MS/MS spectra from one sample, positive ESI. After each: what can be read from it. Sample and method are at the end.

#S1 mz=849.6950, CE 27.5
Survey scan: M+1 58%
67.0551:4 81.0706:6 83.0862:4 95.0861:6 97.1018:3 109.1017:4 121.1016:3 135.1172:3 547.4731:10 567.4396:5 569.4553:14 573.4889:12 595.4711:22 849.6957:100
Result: Ion formula probably C53H94NaO6+. Retention time: 18.8 min.
Assigned peaks: m/z 849.6957 C53H94NaO6+ (precursor); m/z 595.4711 C37H64NaO4+; m/z 569.4553 C35H62NaO4+; m/z 567.4396 C35H60NaO4+; m/z 135.1172 C10H15+; m/z 121.1016 C9H13+; m/z 109.1017 C8H13+; m/z 97.1018 C7H13+; m/z 95.0861 C7H11+; m/z 83.0862 C6H11+; m/z 81.0706 C6H9+; m/z 67.0551 C5H7+

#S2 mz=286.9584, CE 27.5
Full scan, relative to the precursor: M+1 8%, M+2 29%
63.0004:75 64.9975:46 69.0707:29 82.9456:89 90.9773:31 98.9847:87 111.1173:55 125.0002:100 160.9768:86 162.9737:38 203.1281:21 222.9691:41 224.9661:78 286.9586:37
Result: Best structure, with high confidence: Tris(2-chloroethyl) phosphate, O=P(OCCCl)(OCCCl)OCCCl (C6H12Cl3O4P, [M+H]+). What was isolated is the M+2 isotope of that ion. Retention time: 18.8 min.

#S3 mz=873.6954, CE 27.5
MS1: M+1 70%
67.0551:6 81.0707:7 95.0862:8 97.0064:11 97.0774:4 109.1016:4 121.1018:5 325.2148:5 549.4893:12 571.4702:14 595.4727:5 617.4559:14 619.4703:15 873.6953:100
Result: Ion formula probably C55H94NaO6+. Retention time: 18.7 min.
Assigned peaks: m/z 873.6953 C55H94NaO6+ (precursor); m/z 619.4703 C39H64NaO4+; m/z 617.4559 C39H62NaO4+; m/z 571.4702 C35H64NaO4+; m/z 549.4893 C35H65O4+; m/z 325.2148 C20H30NaO2+; m/z 121.1018 C9H13+; m/z 109.1016 C8H13+; m/z 95.0862 C7H11+; m/z 81.0707 C6H9+; m/z 67.0551 C5H7+

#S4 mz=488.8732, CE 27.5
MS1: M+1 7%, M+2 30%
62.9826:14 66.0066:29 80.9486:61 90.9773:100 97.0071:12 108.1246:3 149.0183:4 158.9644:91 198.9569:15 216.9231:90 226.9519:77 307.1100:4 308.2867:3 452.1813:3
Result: Reads as inorganic or metal-containing ion. Retention time: 18.8 min.

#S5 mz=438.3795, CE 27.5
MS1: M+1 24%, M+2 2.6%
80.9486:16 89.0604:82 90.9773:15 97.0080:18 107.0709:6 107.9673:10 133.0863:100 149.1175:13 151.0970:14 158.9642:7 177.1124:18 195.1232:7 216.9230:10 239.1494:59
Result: Ion C23H52NO6+, likely [M+NH4]+ of C23H48O6; structure open. Retention time: 18.7 min.
Assigned peaks: m/z 239.1494 C10H23O6+; m/z 195.1232 C8H19O5+; m/z 151.0970 C6H15O4+; m/z 149.1175 C7H17O3+; m/z 107.0709 C4H11O3+
Structure candidates for C23H48O6 [M+NH4]+, most likely first: 2-[2-[2-[2-(2-tridecoxyethoxy)ethoxy]ethoxy]ethoxy]ethanol, CCCCCCCCCCCCCOCCOCCOCCOCCOCCO, p=0.30; CCCCCCCCCCCC(C)OCCOCCOCCOCCOCCO (in silico), p=0.07; other, p=0.63

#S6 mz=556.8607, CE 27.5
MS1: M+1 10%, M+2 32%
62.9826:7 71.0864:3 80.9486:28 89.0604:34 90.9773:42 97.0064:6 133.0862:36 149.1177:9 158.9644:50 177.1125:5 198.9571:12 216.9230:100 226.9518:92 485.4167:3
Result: Reads as inorganic or metal-containing ion. Retention time: 18.8 min.

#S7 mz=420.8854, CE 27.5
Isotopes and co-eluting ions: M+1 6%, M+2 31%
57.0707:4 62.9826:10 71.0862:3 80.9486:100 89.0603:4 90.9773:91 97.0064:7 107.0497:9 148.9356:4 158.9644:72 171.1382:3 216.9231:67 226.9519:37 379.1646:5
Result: Reads as inorganic or metal-containing ion. Retention time: 18.8 min.

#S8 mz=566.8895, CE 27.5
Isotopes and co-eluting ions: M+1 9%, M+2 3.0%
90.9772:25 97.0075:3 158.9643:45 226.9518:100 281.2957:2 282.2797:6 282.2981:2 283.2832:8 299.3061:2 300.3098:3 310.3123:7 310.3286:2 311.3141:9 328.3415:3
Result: Likely salt cluster ion: C8O8F12Na5+. Retention time: 18.8 min.

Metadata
Species: Homo sapiens
Instrument: Thermo Q Exactive Orbitrap
Time: day 6
Material: Adipocyte spheroids
Treatment: adipogenic differentiation cocktail
Strain: TERT-hWA
Extract: hexane phase
Method: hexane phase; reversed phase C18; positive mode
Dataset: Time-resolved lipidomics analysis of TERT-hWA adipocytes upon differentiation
